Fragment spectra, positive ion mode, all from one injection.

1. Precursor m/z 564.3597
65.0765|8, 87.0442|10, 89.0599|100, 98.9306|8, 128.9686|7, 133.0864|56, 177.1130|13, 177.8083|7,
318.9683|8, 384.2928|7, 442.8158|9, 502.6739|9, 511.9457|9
Small ions: 133.0864 C6H13O3+, 89.0599 C4H9O2+, 87.0442 C4H7O2+. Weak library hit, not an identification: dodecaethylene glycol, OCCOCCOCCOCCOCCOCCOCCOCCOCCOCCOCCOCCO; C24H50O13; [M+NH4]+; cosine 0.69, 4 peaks. RT = 208 s

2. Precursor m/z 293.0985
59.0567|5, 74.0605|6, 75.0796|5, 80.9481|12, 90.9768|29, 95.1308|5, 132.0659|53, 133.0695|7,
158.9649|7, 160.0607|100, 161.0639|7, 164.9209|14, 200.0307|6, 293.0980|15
[M+H]+ of C10H16N2O8, probably EDTA, O=C(O)CN(CCN(CC(=O)O)CC(=O)O)CC(=O)O. A better scan would help confirm this. Estimated probability 0.88. RT = 137 s.
Candidates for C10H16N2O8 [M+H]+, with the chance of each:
  EDTA, O=C(O)CN(CCN(CC(=O)O)CC(=O)O)CC(=O)O: 0.88
  none of these: 0.12

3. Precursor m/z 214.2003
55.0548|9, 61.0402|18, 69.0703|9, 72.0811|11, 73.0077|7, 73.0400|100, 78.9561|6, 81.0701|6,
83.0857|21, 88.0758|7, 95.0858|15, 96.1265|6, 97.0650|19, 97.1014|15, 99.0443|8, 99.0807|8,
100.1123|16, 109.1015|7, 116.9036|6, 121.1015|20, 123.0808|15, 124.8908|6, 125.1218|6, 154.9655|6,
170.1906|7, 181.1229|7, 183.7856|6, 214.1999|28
Unknown. RT = 268 s

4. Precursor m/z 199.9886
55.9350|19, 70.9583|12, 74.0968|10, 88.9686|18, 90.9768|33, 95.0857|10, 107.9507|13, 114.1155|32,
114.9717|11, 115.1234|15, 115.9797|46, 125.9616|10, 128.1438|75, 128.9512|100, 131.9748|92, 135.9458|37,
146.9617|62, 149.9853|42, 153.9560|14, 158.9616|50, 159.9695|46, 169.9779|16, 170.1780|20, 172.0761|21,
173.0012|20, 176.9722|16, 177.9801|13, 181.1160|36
Likely inorganic or metal-containing ion. Estimated probability 0.80. RT = 351 s

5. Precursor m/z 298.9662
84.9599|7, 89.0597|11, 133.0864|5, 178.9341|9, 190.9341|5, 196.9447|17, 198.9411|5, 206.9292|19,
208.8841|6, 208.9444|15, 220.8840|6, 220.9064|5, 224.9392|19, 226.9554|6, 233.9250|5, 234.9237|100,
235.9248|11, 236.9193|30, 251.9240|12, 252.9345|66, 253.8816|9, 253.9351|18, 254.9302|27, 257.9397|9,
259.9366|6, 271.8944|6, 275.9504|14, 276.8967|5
Likely inorganic or metal-containing ion. Estimated probability 0.80. RT = 583 s

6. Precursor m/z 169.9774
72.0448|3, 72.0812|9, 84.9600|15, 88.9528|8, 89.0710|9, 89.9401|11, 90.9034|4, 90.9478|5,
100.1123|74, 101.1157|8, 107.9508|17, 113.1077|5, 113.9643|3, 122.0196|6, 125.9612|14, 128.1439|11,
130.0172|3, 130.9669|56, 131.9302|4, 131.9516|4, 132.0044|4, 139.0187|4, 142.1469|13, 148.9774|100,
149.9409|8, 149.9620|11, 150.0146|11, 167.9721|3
Reads as iron adduct ion (FeC4H6N2O2+). Estimated probability 0.97. RT = 89 s

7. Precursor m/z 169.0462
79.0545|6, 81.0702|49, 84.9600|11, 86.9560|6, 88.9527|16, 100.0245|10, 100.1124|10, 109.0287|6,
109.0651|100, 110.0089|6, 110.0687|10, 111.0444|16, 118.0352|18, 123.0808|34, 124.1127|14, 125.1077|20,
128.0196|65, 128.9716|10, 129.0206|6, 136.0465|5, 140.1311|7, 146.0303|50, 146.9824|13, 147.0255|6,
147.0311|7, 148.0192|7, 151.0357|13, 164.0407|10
Losses from the precursor: H2O to 151.0357. RT = 104 s

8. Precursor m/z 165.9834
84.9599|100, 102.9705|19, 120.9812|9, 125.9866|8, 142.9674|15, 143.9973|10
Likely inorganic or metal-containing ion. Estimated probability 0.80. RT = 630 s

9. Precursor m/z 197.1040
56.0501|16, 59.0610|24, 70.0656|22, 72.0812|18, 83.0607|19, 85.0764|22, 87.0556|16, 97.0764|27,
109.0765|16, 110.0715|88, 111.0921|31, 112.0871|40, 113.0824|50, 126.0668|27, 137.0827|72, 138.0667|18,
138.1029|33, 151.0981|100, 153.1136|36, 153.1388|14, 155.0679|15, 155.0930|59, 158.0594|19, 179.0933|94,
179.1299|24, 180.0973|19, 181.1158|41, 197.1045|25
Losses from the precursor: H2O to 179.0933, C2H2O to 155.0930, CH2O2 to 151.0981, C2H4O2 to 137.0827. Tentative composition C8H13N4O2+. Estimated probability 0.72. RT = 479 s

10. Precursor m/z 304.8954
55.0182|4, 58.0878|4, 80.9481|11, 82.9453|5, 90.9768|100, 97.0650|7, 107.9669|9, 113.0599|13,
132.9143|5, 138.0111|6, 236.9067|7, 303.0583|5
Likely inorganic or metal-containing ion. Estimated probability 0.80. RT = 262 s

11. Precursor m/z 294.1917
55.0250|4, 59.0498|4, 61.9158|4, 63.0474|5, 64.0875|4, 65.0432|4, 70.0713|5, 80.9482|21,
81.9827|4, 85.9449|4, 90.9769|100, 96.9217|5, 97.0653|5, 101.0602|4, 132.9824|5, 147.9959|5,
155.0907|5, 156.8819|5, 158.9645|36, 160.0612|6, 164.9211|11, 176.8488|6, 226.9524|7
Likely inorganic or metal-containing ion. Estimated probability 0.80. RT = 217 s

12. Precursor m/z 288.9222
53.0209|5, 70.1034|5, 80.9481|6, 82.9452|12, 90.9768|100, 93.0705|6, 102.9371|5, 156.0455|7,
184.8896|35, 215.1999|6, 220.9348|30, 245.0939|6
Likely inorganic or metal-containing ion. Estimated probability 0.80. RT = 406 s

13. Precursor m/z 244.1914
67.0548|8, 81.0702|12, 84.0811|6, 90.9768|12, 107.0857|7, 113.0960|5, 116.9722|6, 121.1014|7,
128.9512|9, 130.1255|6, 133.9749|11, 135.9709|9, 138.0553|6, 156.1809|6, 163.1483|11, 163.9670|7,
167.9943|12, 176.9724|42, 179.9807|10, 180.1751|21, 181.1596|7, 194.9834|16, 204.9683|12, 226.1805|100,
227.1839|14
Losses from the precursor: H2O to 226.1805, CH2O2 + H2O to 180.1751. Fragments: 226.1805 C13H24NO2+, 180.1751 C12H22N+. [M+H]+ of C13H25NO3; a weak lead is N-Undecanoylglycine, CCCCCCCCCCC(=O)NCC(=O)O or something close to it. Estimated probability 0.58. RT = 583 s.
Candidates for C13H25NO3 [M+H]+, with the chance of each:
  N-Undecanoylglycine, CCCCCCCCCCC(=O)NCC(=O)O: 0.43
  none of these: 0.57

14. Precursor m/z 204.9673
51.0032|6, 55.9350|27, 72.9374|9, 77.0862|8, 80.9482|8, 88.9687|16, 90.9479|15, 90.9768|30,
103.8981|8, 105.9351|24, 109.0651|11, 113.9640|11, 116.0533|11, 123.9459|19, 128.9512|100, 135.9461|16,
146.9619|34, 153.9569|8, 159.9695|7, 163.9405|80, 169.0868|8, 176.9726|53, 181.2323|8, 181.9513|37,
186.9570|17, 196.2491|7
Likely inorganic or metal-containing ion. Estimated probability 0.80. RT = 645 s

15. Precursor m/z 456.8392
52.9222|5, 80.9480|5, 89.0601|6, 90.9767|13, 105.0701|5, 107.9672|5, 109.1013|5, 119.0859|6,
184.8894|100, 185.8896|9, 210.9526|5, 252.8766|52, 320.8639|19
Likely inorganic or metal-containing ion. Estimated probability 0.80. RT = 445 s

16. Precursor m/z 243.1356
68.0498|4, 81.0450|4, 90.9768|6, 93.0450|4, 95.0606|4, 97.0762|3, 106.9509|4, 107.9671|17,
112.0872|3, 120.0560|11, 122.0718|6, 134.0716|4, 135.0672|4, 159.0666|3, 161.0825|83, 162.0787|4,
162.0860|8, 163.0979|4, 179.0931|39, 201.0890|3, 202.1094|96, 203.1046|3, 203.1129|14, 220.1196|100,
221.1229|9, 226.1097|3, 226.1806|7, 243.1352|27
The ion is C12H15N6+. This ion alone may not settle the call. Estimated probability 0.97. RT = 523 s

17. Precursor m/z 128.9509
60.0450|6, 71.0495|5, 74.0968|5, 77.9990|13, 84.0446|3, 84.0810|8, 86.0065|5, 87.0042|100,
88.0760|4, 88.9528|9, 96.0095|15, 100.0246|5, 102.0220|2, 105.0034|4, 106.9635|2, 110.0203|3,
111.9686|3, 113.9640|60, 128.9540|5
No annotation. RT = 303 s

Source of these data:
MS platform: Q Exactive
Run type: blank
Study: Nicotine Feeding Response Metabolomics
Repository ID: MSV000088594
